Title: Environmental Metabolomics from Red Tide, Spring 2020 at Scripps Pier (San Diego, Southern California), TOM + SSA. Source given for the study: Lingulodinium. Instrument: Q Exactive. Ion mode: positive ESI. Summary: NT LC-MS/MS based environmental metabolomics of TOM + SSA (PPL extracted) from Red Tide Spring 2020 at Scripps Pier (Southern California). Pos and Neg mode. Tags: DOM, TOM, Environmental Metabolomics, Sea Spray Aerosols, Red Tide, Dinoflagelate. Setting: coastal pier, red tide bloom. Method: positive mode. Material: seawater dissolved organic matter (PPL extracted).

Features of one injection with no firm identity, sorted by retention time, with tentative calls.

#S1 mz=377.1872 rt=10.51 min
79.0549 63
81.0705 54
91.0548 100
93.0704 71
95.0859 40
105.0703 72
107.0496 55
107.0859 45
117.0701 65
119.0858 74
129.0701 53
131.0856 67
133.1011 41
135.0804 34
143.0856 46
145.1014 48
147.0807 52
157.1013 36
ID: Best ion formula, uncertain: C23H30KO2+. Another ion of the same compound would help confirm this. Confidence 0.89.
Fragment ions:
- 157.1013: C12H13+
- 147.0807: C10H11O+
- 145.1014: C11H13+
- 143.0856: C11H11+
- 135.0804: C9H11O+
- 133.1011: C10H13+
- 131.0856: C10H11+
- 129.0701: C10H9+
- 119.0858: C9H11+
- 117.0701: C9H9+
- 107.0859: C8H11+
- 107.0496: C7H7O+
- 105.0703: C8H9+
- 95.0859: C7H11+
- 93.0704: C7H9+
- 91.0548: C7H7+
- 81.0705: C6H9+
- 79.0549: C6H7+

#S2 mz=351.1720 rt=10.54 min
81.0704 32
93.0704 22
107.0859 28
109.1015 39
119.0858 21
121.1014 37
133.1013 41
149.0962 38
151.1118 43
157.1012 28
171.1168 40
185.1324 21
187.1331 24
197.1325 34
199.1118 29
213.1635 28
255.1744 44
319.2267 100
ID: Low-mass fragments fit 171.1168 C13H15+, 157.1012 C12H13+, 151.1118 C10H15O+, 149.0962 C10H13O+, 133.1013 C10H13+, 121.1014 C9H13+, 119.0858 C9H11+, 109.1015 C8H13+, 107.0859 C8H11+, 93.0704 C7H9+, 81.0704 C6H9+.

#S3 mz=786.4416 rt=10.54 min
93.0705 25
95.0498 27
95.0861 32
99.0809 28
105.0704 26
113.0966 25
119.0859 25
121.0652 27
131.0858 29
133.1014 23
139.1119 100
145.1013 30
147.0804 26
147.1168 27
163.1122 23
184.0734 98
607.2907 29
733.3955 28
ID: Low-mass fragments fit 163.1122 C11H15O+, 147.1168 C11H15+, 145.1013 C11H13+, 139.1119 C9H15O+, 133.1014 C10H13+, 131.0858 C10H11+, 121.0652 C8H9O+, 119.0859 C9H11+, 113.0966 C7H13O+, 105.0704 C8H9+, 99.0809 C6H11O+, 95.0861 C7H11+, 95.0498 C6H7O+, 93.0705 C7H9+.

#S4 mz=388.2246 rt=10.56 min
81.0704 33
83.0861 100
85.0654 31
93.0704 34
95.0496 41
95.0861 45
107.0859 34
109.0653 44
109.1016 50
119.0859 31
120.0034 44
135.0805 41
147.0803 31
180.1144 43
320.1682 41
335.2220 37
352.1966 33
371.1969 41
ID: Low-mass fragments fit 135.0805 C9H11O+, 119.0859 C9H11+, 109.1016 C8H13+, 109.0653 C7H9O+, 107.0859 C8H11+, 95.0861 C7H11+, 95.0496 C6H7O+, 93.0704 C7H9+, 85.0654 C5H9O+, 83.0861 C6H11+, 81.0704 C6H9+.

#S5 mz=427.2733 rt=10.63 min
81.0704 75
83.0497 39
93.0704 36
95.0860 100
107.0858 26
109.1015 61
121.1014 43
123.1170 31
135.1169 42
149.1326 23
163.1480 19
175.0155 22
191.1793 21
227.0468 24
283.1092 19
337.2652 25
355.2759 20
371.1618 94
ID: Low-mass fragments fit 163.1480 C12H19+, 149.1326 C11H17+, 135.1169 C10H15+, 123.1170 C9H15+, 121.1014 C9H13+, 109.1015 C8H13+, 107.0858 C8H11+, 95.0860 C7H11+, 93.0704 C7H9+, 83.0497 C5H7O+, 81.0704 C6H9+.

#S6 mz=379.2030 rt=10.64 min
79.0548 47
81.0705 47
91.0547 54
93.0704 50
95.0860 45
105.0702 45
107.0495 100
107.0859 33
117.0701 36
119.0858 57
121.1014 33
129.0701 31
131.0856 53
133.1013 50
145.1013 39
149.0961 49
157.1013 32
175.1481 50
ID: Tentative formulas, best first: C21H32O4P+, score 0.77; C22H32ClO3+, score 0.16. If right, neutral C21H31O4P, [M+H]+. Assuming C21H32O4P+: assigned ions: 175.1481 C13H19+, 157.1013 C12H13+, 149.0961 C10H13O+, 145.1013 C11H13+, 133.1013 C10H13+, 131.0856 C10H11+, 129.0701 C10H9+, 121.1014 C9H13+, 119.0858 C9H11+, 117.0701 C9H9+, 107.0859 C8H11+, 107.0495 C7H7O+, 105.0702 C8H9+, 95.0860 C7H11+, 93.0704 C7H9+, 91.0547 C7H7+, 81.0705 C6H9+, 79.0548 C6H7+.

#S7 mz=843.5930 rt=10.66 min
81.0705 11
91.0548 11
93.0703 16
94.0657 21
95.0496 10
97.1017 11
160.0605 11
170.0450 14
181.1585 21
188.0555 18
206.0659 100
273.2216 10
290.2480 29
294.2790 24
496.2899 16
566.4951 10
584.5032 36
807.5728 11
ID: Best ion formula, uncertain: C48H84NaO10+. Another ion of the same compound would help confirm this. Much of the strong signal is not assigned to this ion.

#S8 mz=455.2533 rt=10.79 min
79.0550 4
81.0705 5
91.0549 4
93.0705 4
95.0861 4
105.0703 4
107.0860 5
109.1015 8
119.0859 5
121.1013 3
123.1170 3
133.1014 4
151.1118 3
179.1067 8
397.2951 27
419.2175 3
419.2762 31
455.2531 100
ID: Low-mass fragments fit 151.1118 C10H15O+, 133.1014 C10H13+, 123.1170 C9H15+, 121.1013 C9H13+, 119.0859 C9H11+, 109.1015 C8H13+, 107.0860 C8H11+, 105.0703 C8H9+, 95.0861 C7H11+, 93.0705 C7H9+, 91.0549 C7H7+, 81.0705 C6H9+, 79.0550 C6H7+.

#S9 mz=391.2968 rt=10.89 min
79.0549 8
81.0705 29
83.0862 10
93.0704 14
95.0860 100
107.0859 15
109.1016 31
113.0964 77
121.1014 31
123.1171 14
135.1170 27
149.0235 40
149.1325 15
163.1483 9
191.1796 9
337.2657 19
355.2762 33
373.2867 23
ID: Tentative formulas, best first: C21H44O4P+, score 0.80; C22H44ClO3+, score 0.11. If right, neutral C21H43O4P, [M+H]+. Assuming C21H44O4P+: main product ions: 373.2867 C21H42O3P+, 191.1796 C14H23+, 163.1483 C12H19+, 149.1325 C11H17+, 135.1170 C10H15+, 123.1171 C9H15+, 121.1014 C9H13+, 113.0964 C7H13O+, 109.1016 C8H13+, 107.0859 C8H11+, 95.0860 C7H11+, 93.0704 C7H9+, 83.0862 C6H11+, 81.0705 C6H9+, 79.0549 C6H7+. Precursor loses H2O to 373.2867, 2 H2O to 355.2762, 3 H2O to 337.2657.

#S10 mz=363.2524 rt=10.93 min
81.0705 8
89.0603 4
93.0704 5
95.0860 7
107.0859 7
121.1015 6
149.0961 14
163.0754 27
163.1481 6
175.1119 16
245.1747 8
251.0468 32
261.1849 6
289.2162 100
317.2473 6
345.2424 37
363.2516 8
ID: Likely formula C22H34O4 ([M+H]+, ion C22H35O4+). Confidence 0.78.
Fragment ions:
- 363.2516: C22H35O4+ (precursor)
- 345.2424: C22H33O3+ (loss of H2O)
- 317.2473: C21H33O2+ (loss of CH2O2)
- 289.2162: C19H29O2+ (loss of C3H6O2)
- 261.1849: C17H25O2+
- 245.1747: C13H25O4+
- 175.1119: C12H15O+
- 163.1481: C12H19+
- 163.0754: C10H11O2+
- 149.0961: C10H13O+
- 121.1015: C9H13+
- 107.0859: C8H11+
- 95.0860: C7H11+
- 93.0704: C7H9+
- 81.0705: C6H9+

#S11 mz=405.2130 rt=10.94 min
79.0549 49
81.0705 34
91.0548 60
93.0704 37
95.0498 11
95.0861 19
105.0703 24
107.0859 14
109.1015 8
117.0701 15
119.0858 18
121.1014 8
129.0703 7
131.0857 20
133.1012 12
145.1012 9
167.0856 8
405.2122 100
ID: Tentative formulas, best first: C20H29N4O5+, score 0.39; C19H33O9+, score 0.23; C26H27F2N2+, score 0.23. Low-mass fragments fit 145.1012 C11H13+, 133.1012 C10H13+, 131.0857 C10H11+, 129.0703 C10H9+, 121.1014 C9H13+, 119.0858 C9H11+, 117.0701 C9H9+, 109.1015 C8H13+, 107.0859 C8H11+, 105.0703 C8H9+, 95.0861 C7H11+, 95.0498 C6H7O+, 93.0704 C7H9+, 91.0548 C7H7+, 81.0705 C6H9+, 79.0549 C6H7+. Often a marker: 91.0548 (benzyl or tropylium); isomers are possible.

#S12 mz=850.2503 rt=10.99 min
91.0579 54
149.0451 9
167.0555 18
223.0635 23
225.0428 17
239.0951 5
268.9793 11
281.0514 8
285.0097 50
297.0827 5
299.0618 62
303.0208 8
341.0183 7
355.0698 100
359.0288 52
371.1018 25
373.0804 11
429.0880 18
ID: Likely siloxane background ion. Confidence 0.95.

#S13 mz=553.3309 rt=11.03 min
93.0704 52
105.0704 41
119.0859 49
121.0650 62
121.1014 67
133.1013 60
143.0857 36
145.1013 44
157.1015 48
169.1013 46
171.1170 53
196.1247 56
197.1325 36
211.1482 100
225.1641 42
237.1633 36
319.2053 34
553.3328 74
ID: Tentative formulas, best first: C37H45O4+, score 0.77. If right, neutral C37H44O4, [M+H]+. Assuming C37H45O4+: peaks explained: 319.2053 C23H27O+, 237.1633 C18H21+, 225.1641 C17H21+, 211.1482 C16H19+, 197.1325 C15H17+, 171.1170 C13H15+, 169.1013 C13H13+, 157.1015 C12H13+, 145.1013 C11H13+, 143.0857 C11H11+, 133.1013 C10H13+, 121.1014 C9H13+, 121.0650 C8H9O+, 119.0859 C9H11+, 105.0704 C8H9+, 93.0704 C7H9+.

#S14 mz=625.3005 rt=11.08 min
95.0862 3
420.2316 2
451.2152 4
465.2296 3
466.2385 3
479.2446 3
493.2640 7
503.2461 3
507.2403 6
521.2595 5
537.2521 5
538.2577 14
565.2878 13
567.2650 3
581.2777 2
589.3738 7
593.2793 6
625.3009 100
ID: Precursor loses C6H10O4 to 479.2446. Low-mass fragments fit 95.0862 C7H11+.

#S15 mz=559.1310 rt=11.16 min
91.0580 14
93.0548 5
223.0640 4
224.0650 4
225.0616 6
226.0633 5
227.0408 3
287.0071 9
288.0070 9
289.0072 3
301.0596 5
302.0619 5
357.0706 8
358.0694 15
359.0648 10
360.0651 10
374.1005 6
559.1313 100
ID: Tentative formulas, best first: C25H27N4O7S2+, score 0.10. Low-mass fragments fit 93.0548 C3H9O3+.
